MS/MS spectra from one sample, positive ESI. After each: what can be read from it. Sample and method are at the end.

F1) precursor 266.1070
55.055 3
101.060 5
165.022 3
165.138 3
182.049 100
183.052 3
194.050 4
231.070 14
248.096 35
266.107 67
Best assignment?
Likely CSc1nc(NCC=C(C)CO)c2[nH]cnc2n1 (C11H15N5OS, [M+H]+). Likely class: Imidazopyrimidines. (p = 0.80). Elutes at 3.0 min.
Possible structures for C11H15N5OS [M+H]+ (probability): 80% CSc1nc(NCC=C(C)CO)c2[nH]cnc2n1 | 20% other
Assigned peaks: 182.049: C6H8N5S+ (*Nc1nc(SC)nc2nc[nH]c12) | 194.050: C7H8N5S+ (*CNc1nc(SC)nc2nc[nH]c12) | 231.070: C11H11N4S+ | 248.096: C11H14N5S+ | 266.107: C11H16N5OS+ (precursor)

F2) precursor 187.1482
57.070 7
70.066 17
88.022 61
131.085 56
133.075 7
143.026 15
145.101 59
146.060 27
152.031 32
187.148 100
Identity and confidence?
Mass differences fit C3H6 to 145.101, C4H8 to 131.085. By mass alone: 145.101 C11H13+, 131.085 C10H11+, 57.070 C4H9+. Elutes at 3.0 min.

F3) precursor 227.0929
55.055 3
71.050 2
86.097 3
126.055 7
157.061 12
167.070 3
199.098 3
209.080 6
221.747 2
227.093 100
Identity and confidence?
Mass differences fit CO to 199.098. By mass alone: 86.097 C5H12N+, 71.050 C4H7O+, 55.055 C4H7+. Elutes at 3.0 min.

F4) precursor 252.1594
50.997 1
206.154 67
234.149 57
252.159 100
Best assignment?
C14H22NO3+; most likely C14H21NO3 as [M+H]+. No structure assigned. (p = 0.83). Elutes at 3.0 min.
Possible structures for C14H21NO3 [M+H]+ (probability): 7% CCCC(Cc1ncc(C)c(OC)c1C)C(=O)O | 4% CCN1C(=O)C2C3CC4C(OC1(C(C)C)C42)C3O | 4% CCCCN1CCC2C=CCC(C(=O)O)C2C1=O | 85% other
Assigned peaks: 206.154: C13H20NO+ | 234.149: C14H20NO2+ | 252.159: C14H22NO3+ (precursor)

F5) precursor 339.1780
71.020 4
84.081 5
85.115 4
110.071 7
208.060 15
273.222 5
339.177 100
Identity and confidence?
By mass alone: 110.071 C5H8N3+, 84.081 C5H10N+. Formula candidates: C14H23N6O4+ (score 0.12, explains 60%). Elutes at 3.1 min.

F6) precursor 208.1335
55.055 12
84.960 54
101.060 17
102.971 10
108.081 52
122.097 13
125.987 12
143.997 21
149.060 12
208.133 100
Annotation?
Ion formula C12H18NO2+; adduct and structure open. This scan alone may not settle the call. (p = 0.95). Elutes at 3.1 min.
Assigned peaks: 55.055: C4H7+ | 101.060: C5H9O2+ | 108.081: C7H10N+ | 122.097: C8H12N+ | 149.060: C9H9O2+ | 208.133: C12H18NO2+ (precursor)

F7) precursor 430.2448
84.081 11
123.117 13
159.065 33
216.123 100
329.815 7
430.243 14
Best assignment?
Tentatively COC(=O)CCC(=O)OCCN1C(C)(C)CC(OC(=O)CCC(=O)OC)CC1(C)C (C21H35NO8, [M+H]+). This scan alone may not settle the call. (p = 0.58). Elutes at 3.1 min.
Possible structures for C21H35NO8 [M+H]+ (probability): 58% COC(=O)CCC(=O)OCCN1C(C)(C)CC(OC(=O)CCC(=O)OC)CC1(C)C | 42% other
Assigned peaks: 84.081: C5H10N+ | 123.117: C9H15+ | 159.065: C7H11O4+ | 216.123: C10H18NO4+ | 430.243: C21H36NO8+ (precursor)

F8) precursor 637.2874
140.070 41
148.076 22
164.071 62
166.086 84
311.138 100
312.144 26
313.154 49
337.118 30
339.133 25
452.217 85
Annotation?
Tentative composition C33H41N4O9+. This scan alone may not settle the call. (p = 0.72). Elutes at 3.1 min.
Assigned peaks: 140.070: C7H10NO2+ | 148.076: C9H10NO+ | 164.071: C9H10NO2+ | 166.086: C9H12NO2+ | 311.138: C18H19N2O3+ | 313.154: C18H21N2O3+ | 337.118: C19H17N2O4+ | 339.133: C19H19N2O4+ | 452.217: C25H30N3O5+

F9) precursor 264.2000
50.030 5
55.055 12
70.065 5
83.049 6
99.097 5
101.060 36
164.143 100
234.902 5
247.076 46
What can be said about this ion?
By mass alone: 55.055 C4H7+. Elutes at 3.2 min.

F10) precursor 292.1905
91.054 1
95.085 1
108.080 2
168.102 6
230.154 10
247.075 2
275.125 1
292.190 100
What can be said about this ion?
C17H26NO3+; most likely C17H25NO3 as [M+H]+. No structure assigned. This scan alone may not settle the call. (p = 0.89). Elutes at 3.2 min.
Assigned peaks: 91.054: C7H7+ | 95.085: C7H11+ | 108.080: C7H10N+ | 168.102: C9H14NO2+ | 230.154: C15H20NO+ | 292.190: C17H26NO3+ (precursor)

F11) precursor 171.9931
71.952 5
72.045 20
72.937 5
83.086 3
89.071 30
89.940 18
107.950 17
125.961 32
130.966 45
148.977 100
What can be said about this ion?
Likely inorganic or metal-containing ion. (p = 0.80). Elutes at 3.2 min.

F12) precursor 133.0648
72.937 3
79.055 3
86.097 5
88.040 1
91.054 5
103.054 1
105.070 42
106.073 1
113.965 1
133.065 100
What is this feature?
Mass differences fit CO to 105.070, C2H2O to 91.054. By mass alone: 105.070 C8H9+, 91.054 C7H7+, 86.097 C5H12N+, 79.055 C6H7+. Elutes at 3.3 min.

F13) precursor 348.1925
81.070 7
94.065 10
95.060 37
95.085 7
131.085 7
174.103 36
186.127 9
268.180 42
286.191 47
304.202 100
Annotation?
Tentative composition C18H26N3O4+. Another ion of the same compound would help confirm this. (p = 0.54). Elutes at 3.3 min.
Assigned peaks: 81.070: C6H9+ | 94.065: C6H8N+ | 95.060: C5H7N2+ | 95.085: C7H11+ | 131.085: C10H11+ | 174.103: C10H12N3+ | 186.127: C13H16N+ | 268.180: C17H22N3+ | 286.191: C17H24N3O+ | 304.202: C17H26N3O2+

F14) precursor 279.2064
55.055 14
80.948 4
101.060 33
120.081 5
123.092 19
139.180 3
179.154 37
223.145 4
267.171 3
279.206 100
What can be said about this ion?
Tentative composition C16H27N2O2+. (p = 0.87). Elutes at 3.3 min.
Assigned peaks: 55.055: C4H7+ | 101.060: C5H9O2+ | 120.081: C8H10N+ | 123.092: C7H11N2+ | 179.154: C11H19N2+ | 223.145: C12H19N2O2+ | 279.206: C16H27N2O2+ (precursor)

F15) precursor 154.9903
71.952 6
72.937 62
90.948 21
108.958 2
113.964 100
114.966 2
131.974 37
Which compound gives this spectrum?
Likely inorganic or metal-containing ion. (p = 0.80). Elutes at 3.3 min.

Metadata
Sample origin: Rattus norvegicus
Instrument: Q Exactive
Study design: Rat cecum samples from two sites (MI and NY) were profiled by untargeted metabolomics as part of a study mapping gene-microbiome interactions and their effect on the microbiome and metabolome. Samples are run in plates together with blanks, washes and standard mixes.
Material: cecum
Setting: site MI
Extract: 50% MeOH
Method: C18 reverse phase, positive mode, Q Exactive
Data set: CMI - SEED - Cecum Metabolomics
Keywords: rat, cecum, SEED, CMI
MassIVE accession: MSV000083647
